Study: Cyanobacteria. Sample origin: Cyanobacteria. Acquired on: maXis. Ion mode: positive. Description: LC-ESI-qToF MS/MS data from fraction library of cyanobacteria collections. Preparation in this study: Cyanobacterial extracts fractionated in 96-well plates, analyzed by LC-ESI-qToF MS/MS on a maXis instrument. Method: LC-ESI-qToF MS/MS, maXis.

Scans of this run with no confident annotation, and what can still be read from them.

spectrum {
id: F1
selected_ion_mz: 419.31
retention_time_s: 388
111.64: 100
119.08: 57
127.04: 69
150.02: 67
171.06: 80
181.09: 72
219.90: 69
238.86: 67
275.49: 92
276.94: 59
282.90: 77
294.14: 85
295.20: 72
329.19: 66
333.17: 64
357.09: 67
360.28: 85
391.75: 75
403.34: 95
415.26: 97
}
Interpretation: Tentative composition C24H44NaO4+. Another ion of the same compound would help confirm this.

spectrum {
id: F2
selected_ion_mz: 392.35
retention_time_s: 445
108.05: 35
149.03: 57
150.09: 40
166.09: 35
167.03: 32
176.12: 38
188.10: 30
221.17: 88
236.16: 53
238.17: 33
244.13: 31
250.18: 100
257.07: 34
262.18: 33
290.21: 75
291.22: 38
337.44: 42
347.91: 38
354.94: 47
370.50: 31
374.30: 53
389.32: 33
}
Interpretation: Tentative composition C22H47O5+. The selected precursor is its M+1 isotope peak.

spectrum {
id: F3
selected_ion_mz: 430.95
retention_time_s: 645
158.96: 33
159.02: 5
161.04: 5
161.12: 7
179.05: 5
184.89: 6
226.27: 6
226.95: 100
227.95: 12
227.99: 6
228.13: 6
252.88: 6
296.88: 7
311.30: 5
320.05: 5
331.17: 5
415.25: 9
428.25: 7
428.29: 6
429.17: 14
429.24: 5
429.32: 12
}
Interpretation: Likely inorganic or metal-containing ion. This scan alone may not settle the call.

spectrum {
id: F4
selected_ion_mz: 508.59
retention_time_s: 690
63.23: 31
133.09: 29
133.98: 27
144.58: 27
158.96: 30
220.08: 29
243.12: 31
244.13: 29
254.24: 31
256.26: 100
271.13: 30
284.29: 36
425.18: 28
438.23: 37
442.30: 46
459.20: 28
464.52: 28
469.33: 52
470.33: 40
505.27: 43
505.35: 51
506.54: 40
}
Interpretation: The ion is C35H74N+. This scan alone may not settle the call.

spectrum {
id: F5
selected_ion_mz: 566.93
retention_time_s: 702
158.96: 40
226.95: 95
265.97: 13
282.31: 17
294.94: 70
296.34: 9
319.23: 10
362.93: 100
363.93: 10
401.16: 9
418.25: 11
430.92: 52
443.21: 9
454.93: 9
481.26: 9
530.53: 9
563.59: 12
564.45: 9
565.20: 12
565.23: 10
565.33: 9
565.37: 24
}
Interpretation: Likely inorganic or metal-containing ion. This scan alone may not settle the call.

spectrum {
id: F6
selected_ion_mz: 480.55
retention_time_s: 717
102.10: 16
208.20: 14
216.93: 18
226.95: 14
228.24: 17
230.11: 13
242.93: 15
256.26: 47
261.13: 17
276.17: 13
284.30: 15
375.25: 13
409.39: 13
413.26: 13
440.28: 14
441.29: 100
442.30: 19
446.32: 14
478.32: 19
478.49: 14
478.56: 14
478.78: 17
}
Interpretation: Tentative composition C33H70N+. This scan alone may not settle the call.

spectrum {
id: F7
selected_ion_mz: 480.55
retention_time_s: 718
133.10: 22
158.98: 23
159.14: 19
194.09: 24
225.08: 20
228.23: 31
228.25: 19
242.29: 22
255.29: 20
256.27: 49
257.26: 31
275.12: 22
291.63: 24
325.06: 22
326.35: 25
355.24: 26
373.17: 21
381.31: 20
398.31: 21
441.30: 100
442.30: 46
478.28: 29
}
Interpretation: Tentative composition C33H70N+. This scan alone may not settle the call.

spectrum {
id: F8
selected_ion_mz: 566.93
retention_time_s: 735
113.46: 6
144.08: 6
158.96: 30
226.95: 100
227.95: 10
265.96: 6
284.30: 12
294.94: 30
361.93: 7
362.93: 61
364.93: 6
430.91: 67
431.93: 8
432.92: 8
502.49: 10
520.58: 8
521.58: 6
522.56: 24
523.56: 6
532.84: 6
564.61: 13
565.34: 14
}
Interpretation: Likely inorganic or metal-containing ion. This scan alone may not settle the call.
